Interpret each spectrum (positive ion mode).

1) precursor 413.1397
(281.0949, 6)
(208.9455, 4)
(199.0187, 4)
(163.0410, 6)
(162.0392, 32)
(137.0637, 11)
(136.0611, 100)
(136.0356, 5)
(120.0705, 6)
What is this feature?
Likely N6-Threonylcarbamoyladenosine, CC(O)C(NC(=O)Nc1ncnc2c1ncn2C1OC(CO)C(O)C1O)C(=O)O (C15H20N6O8, [M+H]+). (p = 0.73). It comes off at 2.0 min.
Peak assignments: 281.0949: C9H17N2O8+
Structure candidates for C15H20N6O8 [M+H]+, most likely first: N6-Threonylcarbamoyladenosine, CC(O)C(NC(=O)Nc1ncnc2c1ncn2C1OC(CO)C(O)C1O)C(=O)O, p=73% | something else, p=27%

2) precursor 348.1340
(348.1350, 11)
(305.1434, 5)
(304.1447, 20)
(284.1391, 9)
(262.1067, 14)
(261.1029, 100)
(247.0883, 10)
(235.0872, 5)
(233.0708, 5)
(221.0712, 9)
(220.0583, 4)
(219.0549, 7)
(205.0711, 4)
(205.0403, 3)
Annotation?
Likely Ofloxacin impurity e, CC1COc2c(N3CCNCC3)c(F)cc3c(=O)c(C(=O)O)cn1c23 (C17H18FN3O4, [M+H]+). (p = 0.75). It comes off at 2.8 min.
Peak assignments: 304.1447: C16H19FN3O2+ | 348.1350: C17H19FN3O4+ precursor
Structure candidates for C17H18FN3O4 [M+H]+, most likely first: Ofloxacin impurity e, CC1COc2c(N3CCNCC3)c(F)cc3c(=O)c(C(=O)O)cn1c23, p=75% | something else, p=25%

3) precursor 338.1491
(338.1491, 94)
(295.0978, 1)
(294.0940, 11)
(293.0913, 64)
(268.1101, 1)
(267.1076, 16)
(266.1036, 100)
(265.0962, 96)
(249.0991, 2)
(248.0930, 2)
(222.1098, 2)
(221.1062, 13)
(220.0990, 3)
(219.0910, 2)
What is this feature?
Likely Zolpidem carboxylic acid, Cc1ccc2nc(-c3ccc(C(=O)O)cc3)c(CC(=O)N(C)C)n2c1 (C19H19N3O3, [M+H]+). Likely class: Azoles. (p = 0.86). It comes off at 2.9 min.
Peak assignments: 221.1062: C15H13N2+ | 265.0962: C16H13N2O2+ | 293.0913: C17H13N2O3+ | 338.1491: C19H20N3O3+ precursor
Structure candidates for C19H19N3O3 [M+H]+, most likely first: Zolpidem carboxylic acid, Cc1ccc2nc(-c3ccc(C(=O)O)cc3)c(CC(=O)N(C)C)n2c1, p=86% | Cc1ccc(-c2nc3ccc(C(=O)O)cn3c2CC(=O)N(C)C)cc1, p=9% | something else, p=5%

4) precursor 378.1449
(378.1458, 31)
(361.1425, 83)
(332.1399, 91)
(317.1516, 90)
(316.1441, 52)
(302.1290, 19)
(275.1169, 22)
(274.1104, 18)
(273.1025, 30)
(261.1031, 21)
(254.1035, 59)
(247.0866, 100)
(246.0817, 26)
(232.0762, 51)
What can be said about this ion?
Likely Levofloxacin N-oxide, CC1COc2c(N3CC[N+](C)([O-])CC3)c(F)cc3c(=O)c(C(=O)O)cn1c23 (C18H20FN3O5, [M+H]+). (p = 0.72). It comes off at 3.1 min.
Peak assignments: 254.1035: C12H16NO5+ | 273.1025: C15H14FN2O2+ | 275.1169: C15H16FN2O2+ | 302.1290: C16H17FN3O2+ | 316.1441: C17H19FN3O2+ | 332.1399: C17H19FN3O3+ | 378.1458: C18H21FN3O5+ precursor
Structure candidates for C18H20FN3O5 [M+H]+, most likely first: Levofloxacin N-oxide, CC1COc2c(N3CC[N+](C)([O-])CC3)c(F)cc3c(=O)c(C(=O)O)cn1c23, p=72% | CC1COc2c(N3CCN(C)CC3)c(F)cc3c2[N+]1([O-])C=C(C(=O)O)C3=O, p=5% | something else, p=23%

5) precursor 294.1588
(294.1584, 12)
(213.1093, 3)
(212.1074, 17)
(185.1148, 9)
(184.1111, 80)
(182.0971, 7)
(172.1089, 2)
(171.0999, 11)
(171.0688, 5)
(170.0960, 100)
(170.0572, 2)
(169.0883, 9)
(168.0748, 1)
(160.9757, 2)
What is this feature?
Likely ondansetron, Cc1nccn1CC1CCc2c(c3ccccc3n2C)C1=O (C18H19N3O, [M+H]+). (p = 0.82). It comes off at 3.4 min.
Peak assignments: 170.0960: C12H12N+ | 182.0971: C13H12N+ | 184.1111: C13H14N+ | 212.1074: C14H14NO+ | 294.1584: C18H20N3O+ precursor
Structure candidates for C18H19N3O [M+H]+, most likely first: ondansetron, Cc1nccn1CC1CCc2c(c3ccccc3n2C)C1=O, p=82% | something else, p=18%

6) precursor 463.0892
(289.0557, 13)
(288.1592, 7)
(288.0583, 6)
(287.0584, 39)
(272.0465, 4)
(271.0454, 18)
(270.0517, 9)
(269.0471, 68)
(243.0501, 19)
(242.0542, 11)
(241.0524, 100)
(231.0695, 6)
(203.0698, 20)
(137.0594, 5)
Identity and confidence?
Likely Oxazepam glucuronide, O=C1Nc2ccc(Cl)cc2C(c2ccccc2)=NC1OC1OC(C(=O)O)C(O)C(O)C1O or a close isomer (C21H19ClN2O8, [M+H]+). (p = 0.88). It comes off at 3.9 min.
Peak assignments: 137.0594: C8H9O2+ | 203.0698: C12H11O3+ | 231.0695: C13H12ClN2+ | 241.0524: C14H10ClN2+ | 269.0471: C15H10ClN2O+ | 287.0584: C15H12ClN2O2+ | 288.0583: C19H11ClN+ | 289.0557: C11H14ClN2O5+
Structure candidates for C21H19ClN2O8 [M+H]+, most likely first: Oxazepam glucuronide, O=C1Nc2ccc(Cl)cc2C(c2ccccc2)=NC1OC1OC(C(=O)O)C(O)C(O)C1O, p=88% | something else, p=12%

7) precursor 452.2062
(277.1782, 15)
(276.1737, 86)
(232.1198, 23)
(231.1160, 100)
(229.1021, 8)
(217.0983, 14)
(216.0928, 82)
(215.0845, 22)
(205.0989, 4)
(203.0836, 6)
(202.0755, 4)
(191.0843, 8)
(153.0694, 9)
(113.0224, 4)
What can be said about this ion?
Tentatively C[N+](C)(CCC=C1c2ccccc2C=Cc2ccccc21)C1OC(C(=O)[O-])C(O)C(O)C1O (C26H29NO6, [M+H]+). (p = 0.61). It comes off at 4.1 min.
Peak assignments: 153.0694: C12H9+ | 191.0843: C15H11+ | 203.0836: C16H11+ | 205.0989: C16H13+ | 215.0845: C17H11+ | 229.1021: C18H13+ | 231.1160: C18H15+ | 276.1737: C20H22N+
Structure candidates for C26H29NO6 [M+H]+, most likely first: C[N+](C)(CCC=C1c2ccccc2C=Cc2ccccc21)C1OC(C(=O)[O-])C(O)C(O)C1O, p=61% | something else, p=39%

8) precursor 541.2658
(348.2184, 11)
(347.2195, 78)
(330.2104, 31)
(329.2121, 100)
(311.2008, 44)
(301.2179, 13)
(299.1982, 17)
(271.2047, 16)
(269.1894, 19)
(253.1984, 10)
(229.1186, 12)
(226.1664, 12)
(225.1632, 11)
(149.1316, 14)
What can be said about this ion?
Tentatively CC12CCC(OC3OC(C(=O)O)C(O)C(O)C3O)CC1CCC1C2C(=O)CC2(C)C1CCC2(O)C(=O)CO or a related isomer (C27H40O11, [M+H]+). (p = 0.51). It comes off at 4.1 min.
Peak assignments: 149.1316: C11H17+ | 225.1632: C17H21+ | 269.1894: C19H25O+ | 271.2047: C19H27O+ | 299.1982: C20H27O2+ | 301.2179: C20H29O2+ | 311.2008: C21H27O2+ | 329.2121: C21H29O3+ | 347.2195: C21H31O4+
Structure candidates for C27H40O11 [M+H]+, most likely first: CC12CCC(OC3OC(C(=O)O)C(O)C(O)C3O)CC1CCC1C2C(=O)CC2(C)C1CCC2(O)C(=O)CO, p=33% | CC12CCC(O)CC1CCC1C2C(=O)CC2(C)C1CCC2(O)C(=O)COC1OC(C(=O)O)C(O)C(O)C1O, p=23% | something else, p=44%

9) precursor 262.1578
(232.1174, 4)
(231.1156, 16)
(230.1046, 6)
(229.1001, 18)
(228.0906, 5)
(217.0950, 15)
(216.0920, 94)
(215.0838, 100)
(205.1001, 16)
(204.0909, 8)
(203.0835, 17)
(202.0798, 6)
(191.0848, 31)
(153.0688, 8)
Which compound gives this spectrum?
The ion is C19H20N+. (p = 1.00). It comes off at 4.4 min.
Peak assignments: 153.0688: C12H9+ | 191.0848: C15H11+ | 203.0835: C16H11+ | 205.1001: C16H13+ | 231.1156: C18H15+

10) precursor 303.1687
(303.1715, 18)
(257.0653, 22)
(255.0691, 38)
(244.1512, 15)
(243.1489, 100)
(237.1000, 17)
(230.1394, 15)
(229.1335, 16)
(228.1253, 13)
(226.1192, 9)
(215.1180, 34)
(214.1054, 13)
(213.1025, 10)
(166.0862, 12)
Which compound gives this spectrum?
Tentatively CCC1=C(C)C(=O)NC1=Cc1[nH]c(C)c(CCC(=O)O)c1C or a related isomer (C17H22N2O3, [M+H]+). Likely class: Tetrapyrroles and derivatives. (p = 0.51). It comes off at 4.8 min.
Peak assignments: 166.0862: C9H12NO2+ | 213.1025: C13H13N2O+ | 215.1180: C13H15N2O+ | 229.1335: C14H17N2O+ | 237.1000: C15H13N2O+ | 243.1489: C15H19N2O+ | 303.1715: C17H23N2O3+ precursor
Structure candidates for C17H22N2O3 [M+H]+, most likely first: CCC1=C(C)C(=O)NC1=Cc1[nH]c(C)c(CCC(=O)O)c1C, p=20% | CCC1=C(CC)C(=Cc2[nH]cc(CCC(=O)O)c2C)NC1=O, p=4% | CCC1=C(C)C(=O)NC1=Cc1cc(C)c(CCCC(=O)O)[nH]1, p=3% | something else, p=73%

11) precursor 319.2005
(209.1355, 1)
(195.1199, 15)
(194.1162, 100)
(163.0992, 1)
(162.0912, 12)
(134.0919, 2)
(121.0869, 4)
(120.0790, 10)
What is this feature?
C18H27N2O3+; most likely C18H26N2O3 as [M+H]+. No structure assigned. (p = 0.73). It comes off at 4.9 min.
Peak assignments: 120.0790: C8H10N+ | 121.0869: C5H13O3+ | 162.0912: C10H12NO+ | 194.1162: C11H16NO2+
Structure candidates for C18H26N2O3 [M+H]+, most likely first: COc1cc2c(cc1OC)CN(C(=O)NC1CCCCC1)CC2, p=42% | 1-cyclohexyl-3-[1-(3,4-dimethoxyphenyl)cyclopropyl]urea, COc1ccc(C2(NC(=O)NC3CCCCC3)CC2)cc1OC, p=4% | something else, p=54%

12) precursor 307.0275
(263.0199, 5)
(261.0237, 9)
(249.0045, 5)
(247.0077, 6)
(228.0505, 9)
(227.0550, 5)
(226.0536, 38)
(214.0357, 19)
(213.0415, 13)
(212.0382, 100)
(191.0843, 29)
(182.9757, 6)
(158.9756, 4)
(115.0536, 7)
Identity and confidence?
C16H13Cl2O2+; most likely C16H12Cl2O2 as [M+H]+. No structure assigned. (p = 0.88). It comes off at 5.0 min.
Peak assignments: 115.0536: C9H7+ | 158.9756: C7H5Cl2+ | 182.9757: C9H5Cl2+ | 191.0843: C15H11+ | 247.0077: C14H9Cl2+ | 261.0237: C15H11Cl2+

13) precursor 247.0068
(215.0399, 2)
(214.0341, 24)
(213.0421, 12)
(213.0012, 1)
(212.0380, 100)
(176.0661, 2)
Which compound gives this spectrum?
Tentative composition C14H9Cl2+. (p = 0.58). It comes off at 5.0 min.

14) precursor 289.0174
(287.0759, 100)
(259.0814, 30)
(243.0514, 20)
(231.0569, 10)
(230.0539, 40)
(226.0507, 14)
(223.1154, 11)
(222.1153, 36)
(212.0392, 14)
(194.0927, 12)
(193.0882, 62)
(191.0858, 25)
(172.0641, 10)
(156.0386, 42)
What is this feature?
Tentative composition C16H11Cl2O+. Another ion of the same compound would help confirm this. Some main peaks are unassigned, so the spectrum may be mixed. It comes off at 5.0 min.

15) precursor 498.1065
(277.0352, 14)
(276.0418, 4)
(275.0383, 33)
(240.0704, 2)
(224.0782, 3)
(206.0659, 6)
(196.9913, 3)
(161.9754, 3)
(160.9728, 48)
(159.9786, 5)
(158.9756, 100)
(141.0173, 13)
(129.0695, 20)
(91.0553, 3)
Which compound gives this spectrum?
Tentative composition C23H26Cl2NO7+. (p = 0.59). It comes off at 5.5 min.
Peak assignments: 129.0695: C10H9+ | 141.0173: C6H5O4+ | 158.9756: C7H5Cl2+ | 160.9728: C4HO7+ | 206.0659: C7H12NO6+ | 275.0383: C16H13Cl2+

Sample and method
Species: Homo sapiens
Mass spectrometer: maXis
Run details: material: plasma
Data set: S aureus infection biomarkers
